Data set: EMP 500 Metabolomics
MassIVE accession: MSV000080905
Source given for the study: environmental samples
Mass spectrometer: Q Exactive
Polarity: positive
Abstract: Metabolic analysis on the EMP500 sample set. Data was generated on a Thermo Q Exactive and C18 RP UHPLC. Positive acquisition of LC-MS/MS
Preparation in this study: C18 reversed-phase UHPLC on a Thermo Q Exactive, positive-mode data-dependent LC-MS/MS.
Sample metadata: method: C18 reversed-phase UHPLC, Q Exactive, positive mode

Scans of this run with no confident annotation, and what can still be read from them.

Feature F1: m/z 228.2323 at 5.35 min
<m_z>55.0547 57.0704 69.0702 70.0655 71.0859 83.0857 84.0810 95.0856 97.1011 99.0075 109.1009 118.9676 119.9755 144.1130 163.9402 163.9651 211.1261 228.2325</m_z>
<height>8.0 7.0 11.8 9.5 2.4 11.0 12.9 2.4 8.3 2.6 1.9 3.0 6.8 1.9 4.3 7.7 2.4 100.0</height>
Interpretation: Ion C14H30NO+, likely [M+H]+ of C14H29NO; structure open.
Assigned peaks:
m/z 55.0547 C4H7+
m/z 57.0704 C4H9+
m/z 69.0702 C5H9+
m/z 70.0655 C4H8N+
m/z 71.0859 C5H11+
m/z 83.0857 C6H11+
m/z 84.0810 C5H10N+
m/z 95.0856 C7H11+
m/z 97.1011 C7H13+
m/z 109.1009 C8H13+
m/z 228.2325 C14H30NO+ precursor

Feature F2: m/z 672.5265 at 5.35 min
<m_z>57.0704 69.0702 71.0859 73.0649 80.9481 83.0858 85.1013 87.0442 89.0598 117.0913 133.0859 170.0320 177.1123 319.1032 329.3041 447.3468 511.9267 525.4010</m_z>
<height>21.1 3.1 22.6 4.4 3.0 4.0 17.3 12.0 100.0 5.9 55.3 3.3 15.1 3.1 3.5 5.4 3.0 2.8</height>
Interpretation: [M+NH4]+ of C34H70O11; a weak lead is CCCCCCCCCCCCCCOCCOCCOCCOCCOCCOCCOCCOCCOCCOCCO or something close to it. Likely class: Organooxygen compounds.
Candidates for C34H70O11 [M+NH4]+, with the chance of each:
CCCCCCCCCCCCCCOCCOCCOCCOCCOCCOCCOCCOCCOCCOCCO, p=0.60
not listed, p=0.40
Assigned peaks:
m/z 57.0704 C4H9+
m/z 71.0859 C5H11+
m/z 73.0649 C4H9O+
m/z 83.0858 C6H11+
m/z 85.1013 C6H13+
m/z 87.0442 C4H7O2+
m/z 89.0598 C4H9O2+
m/z 117.0913 C6H13O2+
m/z 133.0859 C6H13O3+
m/z 177.1123 C8H17O4+

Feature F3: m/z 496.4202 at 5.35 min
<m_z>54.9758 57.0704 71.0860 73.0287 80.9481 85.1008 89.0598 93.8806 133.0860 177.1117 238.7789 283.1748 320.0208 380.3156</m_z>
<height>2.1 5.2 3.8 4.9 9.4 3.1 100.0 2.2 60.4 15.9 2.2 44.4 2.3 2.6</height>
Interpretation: Ion C26H58NO7+, likely [M+NH4]+ of C26H54O7; structure open. Likely class: Organooxygen compounds.
Candidates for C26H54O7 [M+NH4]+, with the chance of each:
3,6,9,12,15,18-Hexaoxadotriacontan-1-ol, CCCCCCCCCCCCCCOCCOCCOCCOCCOCCOCCO, p=0.30
CCCCCCCCCCCCC(C)OCCOCCOCCOCCOCCOCCO (in silico), p=0.07
not listed, p=0.63
Assigned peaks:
m/z 57.0704 C4H9+
m/z 73.0287 C3H5O2+
m/z 283.1748 C12H27O7+

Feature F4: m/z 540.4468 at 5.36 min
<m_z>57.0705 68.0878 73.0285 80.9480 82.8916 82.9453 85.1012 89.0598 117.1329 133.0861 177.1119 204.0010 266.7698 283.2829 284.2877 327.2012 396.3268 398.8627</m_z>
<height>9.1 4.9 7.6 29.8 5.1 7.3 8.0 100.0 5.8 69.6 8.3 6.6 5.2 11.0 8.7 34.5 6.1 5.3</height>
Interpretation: [M+NH4]+ of C28H58O8; a weak lead is CCCCCCCCCCCCCCOCCOCCOCCOCCOCCOCCOCCO or something close to it. Likely class: Organooxygen compounds.
Candidates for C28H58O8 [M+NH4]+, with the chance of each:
CCCCCCCCCCCCCCOCCOCCOCCOCCOCCOCCOCCO, p=0.57
not listed, p=0.43
Assigned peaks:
m/z 57.0705 C4H9+
m/z 73.0285 C3H5O2+
m/z 85.1012 C6H13+
m/z 327.2012 C14H31O8+

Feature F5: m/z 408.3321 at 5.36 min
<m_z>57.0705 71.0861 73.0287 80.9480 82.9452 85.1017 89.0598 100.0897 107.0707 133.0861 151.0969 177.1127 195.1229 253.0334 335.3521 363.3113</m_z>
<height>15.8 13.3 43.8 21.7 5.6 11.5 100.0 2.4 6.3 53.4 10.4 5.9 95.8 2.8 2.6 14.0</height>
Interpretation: [M+NH4]+ of C21H42O6; probably 2-[2-[2-(2-dodecoxyethoxy)ethoxy]ethoxy]ethyl formate, CCCCCCCCCCCCOCCOCCOCCOCCOC=O or a near isomer. Likely class: Carboxylic acids and derivatives.
Candidates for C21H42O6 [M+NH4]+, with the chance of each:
2-[2-[2-(2-dodecoxyethoxy)ethoxy]ethoxy]ethyl formate, CCCCCCCCCCCCOCCOCCOCCOCCOC=O, p=0.70
not listed, p=0.30
Assigned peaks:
m/z 57.0705 C4H9+
m/z 71.0861 C5H11+
m/z 73.0287 C3H5O2+
m/z 85.1017 C6H13+
m/z 107.0707 C4H11O3+
m/z 151.0969 C6H15O4+
m/z 195.1229 C8H19O5+
m/z 363.3113 C20H43O5+

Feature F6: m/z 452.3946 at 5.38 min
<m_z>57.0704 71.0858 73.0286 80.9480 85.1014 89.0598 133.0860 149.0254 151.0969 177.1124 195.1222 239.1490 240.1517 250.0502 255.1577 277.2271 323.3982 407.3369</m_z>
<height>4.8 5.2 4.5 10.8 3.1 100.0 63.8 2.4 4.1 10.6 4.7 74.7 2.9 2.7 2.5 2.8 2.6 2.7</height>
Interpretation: [M+NH4]+ of C24H50O6; probably CCCCCCCCCCCCCCOCCOCCOCCOCCOCCO or a near isomer. Likely class: Organooxygen compounds.
Candidates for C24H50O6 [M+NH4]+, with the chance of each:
CCCCCCCCCCCCCCOCCOCCOCCOCCOCCO, p=0.74
not listed, p=0.26
Assigned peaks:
m/z 57.0704 C4H9+
m/z 71.0858 C5H11+
m/z 73.0286 C3H5O2+
m/z 151.0969 C6H15O4+
m/z 195.1222 C8H19O5+
m/z 239.1490 C10H23O6+

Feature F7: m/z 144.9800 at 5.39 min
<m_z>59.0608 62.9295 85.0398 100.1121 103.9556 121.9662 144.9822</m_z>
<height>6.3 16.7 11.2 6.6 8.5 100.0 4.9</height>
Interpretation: Reads as inorganic or metal-containing ion. This scan alone may not settle the call.

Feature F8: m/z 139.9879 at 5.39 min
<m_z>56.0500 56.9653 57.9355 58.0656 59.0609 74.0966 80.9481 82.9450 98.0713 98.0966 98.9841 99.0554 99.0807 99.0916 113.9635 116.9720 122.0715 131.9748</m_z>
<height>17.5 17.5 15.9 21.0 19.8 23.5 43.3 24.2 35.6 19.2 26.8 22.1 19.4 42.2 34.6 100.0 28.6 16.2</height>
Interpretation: Reads as inorganic or metal-containing ion. This scan alone may not settle the call.

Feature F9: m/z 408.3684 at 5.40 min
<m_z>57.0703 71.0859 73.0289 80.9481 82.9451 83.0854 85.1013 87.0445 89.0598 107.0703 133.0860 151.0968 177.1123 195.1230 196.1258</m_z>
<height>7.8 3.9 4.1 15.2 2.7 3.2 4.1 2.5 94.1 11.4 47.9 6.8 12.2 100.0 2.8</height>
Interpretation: [M+NH4]+ of C22H46O5; a weak lead is 2-[2-[2-(2-tetradecoxyethoxy)ethoxy]ethoxy]ethanol, CCCCCCCCCCCCCCOCCOCCOCCOCCO or something close to it. Likely class: Organooxygen compounds.
Candidates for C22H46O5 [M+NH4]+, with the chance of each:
2-[2-[2-(2-tetradecoxyethoxy)ethoxy]ethoxy]ethanol, CCCCCCCCCCCCCCOCCOCCOCCOCCO, p=0.63
not listed, p=0.37
Assigned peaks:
m/z 57.0703 C4H9+
m/z 73.0289 C3H5O2+
m/z 85.1013 C6H13+
m/z 107.0703 C4H11O3+
m/z 151.0968 C6H15O4+
m/z 195.1230 C8H19O5+

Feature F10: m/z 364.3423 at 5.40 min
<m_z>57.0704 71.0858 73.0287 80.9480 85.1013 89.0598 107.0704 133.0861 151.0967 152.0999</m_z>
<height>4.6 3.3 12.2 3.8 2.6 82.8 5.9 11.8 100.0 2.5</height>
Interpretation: [M+NH4]+ of C20H42O4; a weak lead is 2-[2-(2-tetradecoxyethoxy)ethoxy]ethanol, CCCCCCCCCCCCCCOCCOCCOCCO or something close to it. Likely class: Organooxygen compounds.
Candidates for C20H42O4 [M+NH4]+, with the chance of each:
2-[2-(2-tetradecoxyethoxy)ethoxy]ethanol, CCCCCCCCCCCCCCOCCOCCOCCO, p=0.59
not listed, p=0.41
Assigned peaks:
m/z 57.0704 C4H9+
m/z 73.0287 C3H5O2+
m/z 107.0704 C4H11O3+
m/z 151.0967 C6H15O4+

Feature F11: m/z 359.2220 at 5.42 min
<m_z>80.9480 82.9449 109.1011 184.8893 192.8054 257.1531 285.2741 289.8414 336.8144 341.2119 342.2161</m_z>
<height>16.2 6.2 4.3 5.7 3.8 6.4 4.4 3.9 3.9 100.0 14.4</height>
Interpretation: Ion C22H31O4+, likely [M+H]+ of C22H30O4; structure open. This scan alone may not settle the call.
Candidates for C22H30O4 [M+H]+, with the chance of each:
delta(9)-Tetrahydrocannabinolic acid, CCCCCc1cc2c(c(O)c1C(=O)O)C1C=C(C)CCC1C(C)(C)O2, p=0.23
CCCCCc1cc2c(c(O)c1C(=O)O)C1C3C(CCC3(C)O2)C1(C)C, p=0.07
CCCCCc1cc(O)c2c(c1C(=O)O)OC(C)(C)C1CC=C(C)CC21, p=0.05
Thca-b, CCCCCc1cc(O)c2c(c1C(=O)O)OC(C)(C)C1CCC(C)=CC21, p=0.04
CCCCCc1cc2c(c(O)c1C(=O)O)C1CC(C)=CCC1C(C)(C)O2, p=0.04
not listed, p=0.57
Assigned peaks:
m/z 109.1011 C8H13+
m/z 257.1531 C17H21O2+
m/z 341.2119 C22H29O3+

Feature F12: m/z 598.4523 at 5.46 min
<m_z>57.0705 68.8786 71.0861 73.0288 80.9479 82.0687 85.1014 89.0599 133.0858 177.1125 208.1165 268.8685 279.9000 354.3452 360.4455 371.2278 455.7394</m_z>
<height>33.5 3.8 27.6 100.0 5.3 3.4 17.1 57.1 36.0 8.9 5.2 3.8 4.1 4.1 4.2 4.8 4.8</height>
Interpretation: Tentative composition C30H64NO10+.
Candidates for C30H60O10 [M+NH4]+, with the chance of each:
CCCCCCCCCCCCCC(=O)OCCOCCOCCOCCOCCOCCOCCOCCO, p=0.16
CCCCCCCCCCCCOCCOCCOCCOCCOCCOCCOCCOCCOC(C)=O, p=0.03
not listed, p=0.81
Assigned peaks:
m/z 57.0705 C4H9+
m/z 71.0861 C5H11+
m/z 73.0288 C3H5O2+
m/z 85.1014 C6H13+
m/z 89.0599 C4H9O2+
m/z 133.0858 C6H13O3+
m/z 177.1125 C8H17O4+
m/z 371.2278 C16H35O9+

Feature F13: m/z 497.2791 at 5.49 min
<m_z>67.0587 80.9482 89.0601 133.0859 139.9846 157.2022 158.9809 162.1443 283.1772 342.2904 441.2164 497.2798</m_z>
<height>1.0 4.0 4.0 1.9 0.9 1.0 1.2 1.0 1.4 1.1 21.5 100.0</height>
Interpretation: [M+H]+ of C24H40N4O5S; best candidate, uncertain: Cc1c(C)c(S(=O)(=O)NC(N)=NCCCC(N)C(=O)OC(C)(C)C)c(C)c2c1OC(C)(C)CC2. This scan alone may not settle the call.
Candidates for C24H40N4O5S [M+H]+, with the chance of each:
Cc1c(C)c(S(=O)(=O)NC(N)=NCCCC(N)C(=O)OC(C)(C)C)c(C)c2c1OC(C)(C)CC2, p=0.51
not listed, p=0.49
Assigned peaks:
m/z 283.1772 C13H23N4O3+
m/z 342.2904 C22H36N3+
m/z 441.2164 C20H33N4O5S+
m/z 497.2798 C24H41N4O5S+ precursor

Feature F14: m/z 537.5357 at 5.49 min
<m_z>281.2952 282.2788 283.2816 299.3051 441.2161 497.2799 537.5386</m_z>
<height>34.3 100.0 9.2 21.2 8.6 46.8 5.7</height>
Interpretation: [M+H]+ of C34H68N2O2; a weak lead is N-[2-(hexadecanoylamino)ethyl]hexadecanamide, CCCCCCCCCCCCCCCC(=O)NCCNC(=O)CCCCCCCCCCCCCCC or something close to it. Likely class: Fatty Acyls.
Candidates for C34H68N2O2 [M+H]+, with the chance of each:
N-[2-(hexadecanoylamino)ethyl]hexadecanamide, CCCCCCCCCCCCCCCC(=O)NCCNC(=O)CCCCCCCCCCCCCCC, p=0.66
not listed, p=0.34
Assigned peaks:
m/z 281.2952 C18H37N2+
m/z 282.2788 C18H36NO+
m/z 299.3051 C18H39N2O+
m/z 537.5386 C34H69N2O2+ precursor

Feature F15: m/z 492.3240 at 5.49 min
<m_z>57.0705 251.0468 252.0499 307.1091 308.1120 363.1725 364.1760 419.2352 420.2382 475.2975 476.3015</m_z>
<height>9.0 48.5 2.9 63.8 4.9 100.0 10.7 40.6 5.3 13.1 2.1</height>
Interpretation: [M+NH4]+ of C28H43O4P; best candidate, uncertain: bis(2,4-ditert-butylphenyl) hydrogen phosphate, CC(C)(C)c1ccc(OP(=O)(O)Oc2ccc(C(C)(C)C)cc2C(C)(C)C)c(C(C)(C)C)c1. Likely class: Organic phosphoric acids and derivatives.
Candidates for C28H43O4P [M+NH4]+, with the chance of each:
bis(2,4-ditert-butylphenyl) hydrogen phosphate, CC(C)(C)c1ccc(OP(=O)(O)Oc2ccc(C(C)(C)C)cc2C(C)(C)C)c(C(C)(C)C)c1, p=0.64
bis(2,6-ditert-butylphenyl) hydrogen phosphate, CC(C)(C)c1cccc(C(C)(C)C)c1OP(=O)(O)Oc1c(C(C)(C)C)cccc1C(C)(C)C, p=0.04
bis(3,5-ditert-butylphenyl) hydrogen phosphate, CC(C)(C)c1cc(OP(=O)(O)Oc2cc(C(C)(C)C)cc(C(C)(C)C)c2)cc(C(C)(C)C)c1, p=0.03
not listed, p=0.29
Assigned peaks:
m/z 57.0705 C4H9+
m/z 251.0468 C12H12O4P+
m/z 307.1091 C16H20O4P+
m/z 363.1725 C20H28O4P+
m/z 419.2352 C24H36O4P+
m/z 475.2975 C28H44O4P+

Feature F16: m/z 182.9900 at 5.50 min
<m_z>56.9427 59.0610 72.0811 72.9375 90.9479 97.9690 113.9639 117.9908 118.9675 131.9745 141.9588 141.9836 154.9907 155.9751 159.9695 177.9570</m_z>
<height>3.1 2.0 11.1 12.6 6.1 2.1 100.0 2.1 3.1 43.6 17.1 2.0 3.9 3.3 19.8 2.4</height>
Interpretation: Reads as inorganic or metal-containing ion. This scan alone may not settle the call.

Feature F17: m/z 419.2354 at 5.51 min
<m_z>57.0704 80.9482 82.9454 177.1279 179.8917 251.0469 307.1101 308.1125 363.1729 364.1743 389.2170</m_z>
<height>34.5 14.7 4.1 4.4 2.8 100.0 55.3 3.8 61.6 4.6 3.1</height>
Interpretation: [M+H]+ of C24H35O4P; a weak lead is CC(C)(C)c1ccc(OP(=O)(O)Oc2ccccc2C(C)(C)C)c(C(C)(C)C)c1 or something close to it. Likely class: Organic phosphoric acids and derivatives.
Candidates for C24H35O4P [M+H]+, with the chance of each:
CC(C)(C)c1ccc(OP(=O)(O)Oc2ccccc2C(C)(C)C)c(C(C)(C)C)c1, p=0.22
CC(C)(C)c1ccc(OP(=O)(O)Oc2ccc(C(C)(C)C)cc2C(C)(C)C)cc1 (in silico), p=0.05
not listed, p=0.73
Assigned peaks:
m/z 57.0704 C4H9+
m/z 177.1279 C12H17O+
m/z 251.0469 C12H12O4P+
m/z 307.1101 C16H20O4P+
m/z 363.1729 C20H28O4P+

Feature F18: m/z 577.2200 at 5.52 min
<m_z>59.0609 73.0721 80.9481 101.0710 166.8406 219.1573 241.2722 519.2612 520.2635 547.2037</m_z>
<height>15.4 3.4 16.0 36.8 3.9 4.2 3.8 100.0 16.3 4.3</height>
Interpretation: Small ions: 101.0710 C4H9N2O+, 59.0609 C2H7N2+.

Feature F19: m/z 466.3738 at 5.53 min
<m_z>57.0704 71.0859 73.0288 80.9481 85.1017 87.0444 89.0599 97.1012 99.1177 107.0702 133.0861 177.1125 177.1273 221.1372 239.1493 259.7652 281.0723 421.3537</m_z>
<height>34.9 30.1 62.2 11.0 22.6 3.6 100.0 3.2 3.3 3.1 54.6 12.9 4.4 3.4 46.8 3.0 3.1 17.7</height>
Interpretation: Ion C24H52NO7+, likely [M+NH4]+ of C24H48O7; structure open. Likely class: Carboxylic acids and derivatives. This scan alone may not settle the call.
Candidates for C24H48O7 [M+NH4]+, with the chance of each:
CCCCCCCCCCCCCOCCOCCOCCOCCOCC(=O)OC, p=0.45
CCCCCCCCCCCCCOCCOCCOCCOCCOCCC(=O)O, p=0.14
not listed, p=0.41
Assigned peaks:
m/z 57.0704 C4H9+
m/z 71.0859 C5H11+
m/z 73.0288 C3H5O2+
m/z 85.1017 C6H13+
m/z 177.1273 C12H17O+
m/z 239.1493 C10H23O6+
m/z 421.3537 C23H49O6+

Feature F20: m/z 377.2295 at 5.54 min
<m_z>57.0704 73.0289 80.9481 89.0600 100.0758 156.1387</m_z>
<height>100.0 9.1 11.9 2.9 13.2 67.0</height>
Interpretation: Tentative composition C20H34NaO5+. This ion alone may not settle the call.
Assigned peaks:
m/z 57.0704 C4H9+
m/z 73.0289 C3H5O2+

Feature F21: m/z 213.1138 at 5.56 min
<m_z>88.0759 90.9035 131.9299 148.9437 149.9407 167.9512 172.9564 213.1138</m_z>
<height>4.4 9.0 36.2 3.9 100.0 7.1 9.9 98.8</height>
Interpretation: Reads as inorganic or metal-containing ion.

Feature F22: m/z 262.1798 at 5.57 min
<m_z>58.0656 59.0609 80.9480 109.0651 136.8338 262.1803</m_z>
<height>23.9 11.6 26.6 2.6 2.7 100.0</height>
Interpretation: Small ions: 59.0609 C2H7N2+, 58.0656 C3H8N+.

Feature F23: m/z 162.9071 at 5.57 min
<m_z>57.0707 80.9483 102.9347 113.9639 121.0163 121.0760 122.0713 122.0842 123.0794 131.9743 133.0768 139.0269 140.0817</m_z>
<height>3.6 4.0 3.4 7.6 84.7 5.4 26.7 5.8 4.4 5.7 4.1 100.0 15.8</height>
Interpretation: Not annotated.

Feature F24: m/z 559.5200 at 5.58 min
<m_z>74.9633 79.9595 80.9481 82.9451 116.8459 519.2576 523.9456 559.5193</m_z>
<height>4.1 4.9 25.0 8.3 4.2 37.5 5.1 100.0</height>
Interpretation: Reads as inorganic or metal-containing ion. This scan alone may not settle the call.

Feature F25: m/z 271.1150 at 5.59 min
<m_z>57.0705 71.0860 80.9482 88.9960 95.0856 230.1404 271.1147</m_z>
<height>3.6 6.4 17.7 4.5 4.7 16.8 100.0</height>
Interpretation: Reads as inorganic or metal-containing ion. This scan alone may not settle the call.
